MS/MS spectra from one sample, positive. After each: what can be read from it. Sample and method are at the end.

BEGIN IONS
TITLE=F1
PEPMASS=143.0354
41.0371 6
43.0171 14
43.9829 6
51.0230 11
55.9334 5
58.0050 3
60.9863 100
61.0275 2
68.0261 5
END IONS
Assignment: Low-mass fragments fit 51.0230 C4H3+. It comes off at 3.8 min.

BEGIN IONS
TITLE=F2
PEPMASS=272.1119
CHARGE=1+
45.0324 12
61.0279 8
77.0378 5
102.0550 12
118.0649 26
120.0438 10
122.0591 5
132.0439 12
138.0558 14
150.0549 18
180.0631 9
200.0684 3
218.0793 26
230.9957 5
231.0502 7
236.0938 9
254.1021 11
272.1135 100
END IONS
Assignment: C12H18NO6+; most likely C12H17NO6 as [M+H]+. No structure assigned. Confidence 0.78. It comes off at 3.7 min.
Candidates for C12H17NO6 [M+H]+, with the chance of each: O=C(O)c1ccccc1NCC(O)C(O)C(O)CO 32% | 1-(2-aminophenyl)-2,3,4,5,6-pentahydroxyhexan-1-one, Nc1ccccc1C(=O)C(O)C(O)C(O)C(O)CO 3% | not listed 65%

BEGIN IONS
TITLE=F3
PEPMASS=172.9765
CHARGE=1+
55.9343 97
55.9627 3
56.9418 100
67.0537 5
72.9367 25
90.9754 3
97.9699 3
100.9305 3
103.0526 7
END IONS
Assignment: Reads as inorganic or metal-containing ion. Confidence 0.80. It comes off at 3.7 min.

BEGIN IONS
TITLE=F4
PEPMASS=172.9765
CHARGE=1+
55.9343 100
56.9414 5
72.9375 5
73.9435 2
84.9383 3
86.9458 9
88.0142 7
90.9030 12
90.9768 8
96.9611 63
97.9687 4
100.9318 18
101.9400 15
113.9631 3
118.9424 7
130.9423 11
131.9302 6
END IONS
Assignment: Reads as inorganic or metal-containing ion. Confidence 0.80. It comes off at 3.8 min.

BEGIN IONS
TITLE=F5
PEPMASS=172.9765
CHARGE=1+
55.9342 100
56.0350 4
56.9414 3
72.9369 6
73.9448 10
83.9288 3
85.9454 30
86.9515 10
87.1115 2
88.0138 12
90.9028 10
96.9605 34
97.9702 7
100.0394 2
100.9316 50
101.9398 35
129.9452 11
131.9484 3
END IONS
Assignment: Reads as inorganic or metal-containing ion. Confidence 0.80. It comes off at 3.7 min.

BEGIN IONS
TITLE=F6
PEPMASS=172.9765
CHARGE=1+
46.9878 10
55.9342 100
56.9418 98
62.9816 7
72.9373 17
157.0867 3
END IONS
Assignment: Reads as inorganic or metal-containing ion. Confidence 0.80. It comes off at 3.9 min.

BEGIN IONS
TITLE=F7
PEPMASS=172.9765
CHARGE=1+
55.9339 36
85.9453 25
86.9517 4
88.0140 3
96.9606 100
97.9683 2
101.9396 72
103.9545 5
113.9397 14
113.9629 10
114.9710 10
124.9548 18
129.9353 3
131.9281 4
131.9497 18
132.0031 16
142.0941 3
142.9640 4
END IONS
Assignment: Reads as inorganic or metal-containing ion. Confidence 0.80. It comes off at 3.9 min.

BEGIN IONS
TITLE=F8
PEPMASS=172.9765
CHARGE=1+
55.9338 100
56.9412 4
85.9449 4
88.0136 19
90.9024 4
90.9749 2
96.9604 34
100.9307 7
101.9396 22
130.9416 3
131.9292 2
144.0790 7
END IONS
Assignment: Reads as inorganic or metal-containing ion. Confidence 0.80. It comes off at 3.9 min.

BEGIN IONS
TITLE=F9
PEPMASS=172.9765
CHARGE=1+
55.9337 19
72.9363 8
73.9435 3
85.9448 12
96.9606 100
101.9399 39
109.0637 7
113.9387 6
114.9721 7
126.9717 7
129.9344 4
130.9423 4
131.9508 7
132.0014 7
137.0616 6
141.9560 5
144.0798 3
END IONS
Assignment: Reads as inorganic or metal-containing ion. Confidence 0.80. It comes off at 3.9 min.

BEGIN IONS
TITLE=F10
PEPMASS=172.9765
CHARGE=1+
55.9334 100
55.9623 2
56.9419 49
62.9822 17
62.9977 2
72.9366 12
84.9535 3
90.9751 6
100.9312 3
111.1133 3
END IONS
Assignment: Reads as inorganic or metal-containing ion. Confidence 0.80. It comes off at 3.8 min.

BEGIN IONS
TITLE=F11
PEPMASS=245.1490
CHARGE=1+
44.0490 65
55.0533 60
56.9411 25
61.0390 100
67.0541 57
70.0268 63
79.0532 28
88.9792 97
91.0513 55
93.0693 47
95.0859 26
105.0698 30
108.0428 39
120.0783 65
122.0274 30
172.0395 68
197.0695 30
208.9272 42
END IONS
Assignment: Best ion formula, uncertain: C11H21N2O4+. Confidence 0.66. It comes off at 3.9 min.

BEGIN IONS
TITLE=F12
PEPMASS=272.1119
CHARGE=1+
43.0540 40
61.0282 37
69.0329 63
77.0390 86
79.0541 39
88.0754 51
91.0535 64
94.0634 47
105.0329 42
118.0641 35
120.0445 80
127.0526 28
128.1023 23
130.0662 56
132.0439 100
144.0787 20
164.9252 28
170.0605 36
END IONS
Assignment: Tentatively O=C(O)c1ccccc1NCC(O)C(O)C(O)CO (C12H17NO6, [M+H]+). Class: Benzene and substituted derivatives. Confidence 0.66. It comes off at 3.7 min.
Candidates for C12H17NO6 [M+H]+, with the chance of each: O=C(O)c1ccccc1NCC(O)C(O)C(O)CO 66% | not listed 34%

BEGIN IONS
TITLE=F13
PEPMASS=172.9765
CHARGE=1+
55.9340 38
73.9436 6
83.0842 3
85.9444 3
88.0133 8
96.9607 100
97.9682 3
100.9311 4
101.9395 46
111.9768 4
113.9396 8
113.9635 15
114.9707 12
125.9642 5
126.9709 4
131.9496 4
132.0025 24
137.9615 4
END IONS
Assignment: Reads as inorganic or metal-containing ion. Confidence 0.80. It comes off at 3.7 min.

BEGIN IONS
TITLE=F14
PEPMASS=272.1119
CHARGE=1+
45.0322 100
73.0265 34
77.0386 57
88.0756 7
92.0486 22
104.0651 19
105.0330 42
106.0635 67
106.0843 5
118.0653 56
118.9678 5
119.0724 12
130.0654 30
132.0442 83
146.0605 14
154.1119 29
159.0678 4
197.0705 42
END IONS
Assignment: C12H18NO6+; most likely C12H17NO6 as [M+H]+. No structure assigned. This scan alone may not settle the call. Confidence 0.82. It comes off at 3.8 min.
Candidates for C12H17NO6 [M+H]+, with the chance of each: O=C(O)c1ccccc1NCC(O)C(O)C(O)CO 35% | not listed 65%

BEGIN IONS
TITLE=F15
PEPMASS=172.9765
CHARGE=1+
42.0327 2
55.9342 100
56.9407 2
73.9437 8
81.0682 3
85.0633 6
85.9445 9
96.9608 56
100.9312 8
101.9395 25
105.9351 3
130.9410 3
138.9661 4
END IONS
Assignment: Reads as inorganic or metal-containing ion. Confidence 0.80. It comes off at 3.8 min.

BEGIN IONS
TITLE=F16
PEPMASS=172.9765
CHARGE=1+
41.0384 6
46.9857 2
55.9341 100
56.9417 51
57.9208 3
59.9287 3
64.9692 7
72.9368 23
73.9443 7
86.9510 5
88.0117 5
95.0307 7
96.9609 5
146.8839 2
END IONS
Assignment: Reads as inorganic or metal-containing ion. Confidence 0.80. It comes off at 3.9 min.

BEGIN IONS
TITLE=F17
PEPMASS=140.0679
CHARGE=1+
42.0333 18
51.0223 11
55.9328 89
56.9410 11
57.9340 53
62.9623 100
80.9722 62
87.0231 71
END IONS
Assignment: The ion is C5H11NNaO2+. This scan alone may not settle the call. Some main peaks are unassigned, so the spectrum may be mixed. It comes off at 3.9 min.

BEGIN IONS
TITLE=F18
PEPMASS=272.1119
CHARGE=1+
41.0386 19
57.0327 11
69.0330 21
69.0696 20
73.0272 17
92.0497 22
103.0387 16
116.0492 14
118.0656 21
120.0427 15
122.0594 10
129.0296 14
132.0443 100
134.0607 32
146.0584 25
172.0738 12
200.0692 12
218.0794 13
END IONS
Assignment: Best ion formula, uncertain: C12H18NO6+. Confidence 0.62. It comes off at 3.8 min.
Candidates for C12H17NO6 [M+H]+, with the chance of each: O=C(O)c1ccccc1NCC(O)C(O)C(O)CO 45% | 2,3,4,5,6-pentahydroxy-N-phenylhexanamide, O=C(Nc1ccccc1)C(O)C(O)C(O)C(O)CO 3% | not listed 52%

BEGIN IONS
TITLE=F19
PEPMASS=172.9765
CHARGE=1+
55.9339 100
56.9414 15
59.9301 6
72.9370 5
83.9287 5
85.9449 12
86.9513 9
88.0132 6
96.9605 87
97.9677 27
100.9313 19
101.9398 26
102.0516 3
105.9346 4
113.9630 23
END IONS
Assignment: Reads as inorganic or metal-containing ion. Confidence 0.80. It comes off at 3.9 min.

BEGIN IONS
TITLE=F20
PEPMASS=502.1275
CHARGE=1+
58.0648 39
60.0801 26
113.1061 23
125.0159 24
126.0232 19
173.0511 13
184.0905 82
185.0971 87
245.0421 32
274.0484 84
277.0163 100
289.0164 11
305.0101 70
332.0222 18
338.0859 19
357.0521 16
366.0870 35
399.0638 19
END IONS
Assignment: Low-mass fragments fit 113.1061 C6H13N2+, 60.0801 C3H10N+, 58.0648 C3H8N+. It comes off at 3.8 min.

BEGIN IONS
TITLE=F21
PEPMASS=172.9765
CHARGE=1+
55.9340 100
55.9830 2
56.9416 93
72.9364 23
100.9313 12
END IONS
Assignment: Reads as inorganic or metal-containing ion. Confidence 0.80. It comes off at 3.9 min.

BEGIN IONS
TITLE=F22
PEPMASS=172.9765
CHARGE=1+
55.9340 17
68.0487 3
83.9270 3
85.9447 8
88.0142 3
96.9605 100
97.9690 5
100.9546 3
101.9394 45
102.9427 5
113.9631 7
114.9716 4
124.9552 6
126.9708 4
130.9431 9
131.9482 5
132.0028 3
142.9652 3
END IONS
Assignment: Reads as inorganic or metal-containing ion. Confidence 0.80. It comes off at 3.8 min.

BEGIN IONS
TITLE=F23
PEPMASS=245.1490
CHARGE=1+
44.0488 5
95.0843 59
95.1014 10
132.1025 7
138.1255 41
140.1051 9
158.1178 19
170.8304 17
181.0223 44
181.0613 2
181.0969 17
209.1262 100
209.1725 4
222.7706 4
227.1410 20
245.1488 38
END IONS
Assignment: Best ion formula, uncertain: C11H21N2O4+. It comes off at 3.9 min.

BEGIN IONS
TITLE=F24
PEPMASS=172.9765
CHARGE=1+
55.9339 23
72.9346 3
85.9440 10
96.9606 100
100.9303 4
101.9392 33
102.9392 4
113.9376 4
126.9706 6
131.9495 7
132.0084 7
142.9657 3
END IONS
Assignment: Reads as inorganic or metal-containing ion. Confidence 0.80. It comes off at 3.9 min.

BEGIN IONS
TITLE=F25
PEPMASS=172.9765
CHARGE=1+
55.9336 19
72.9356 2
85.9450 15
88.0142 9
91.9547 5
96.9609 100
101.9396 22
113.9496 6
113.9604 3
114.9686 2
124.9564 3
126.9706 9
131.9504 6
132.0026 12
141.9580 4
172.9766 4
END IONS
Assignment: Reads as inorganic or metal-containing ion. Confidence 0.80. It comes off at 3.9 min.

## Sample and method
Species: Aspergillus section Flavi
Instrument: Agilent Quadrupole Time-of-Flight LC/MS
Preparation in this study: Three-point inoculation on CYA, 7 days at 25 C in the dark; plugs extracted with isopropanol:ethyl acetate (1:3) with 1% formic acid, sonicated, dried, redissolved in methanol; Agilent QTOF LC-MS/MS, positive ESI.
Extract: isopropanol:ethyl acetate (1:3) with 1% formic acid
Time: 7 days
Material: agar culture plugs
Medium: Czapek yeast agar (CYA)
Dataset: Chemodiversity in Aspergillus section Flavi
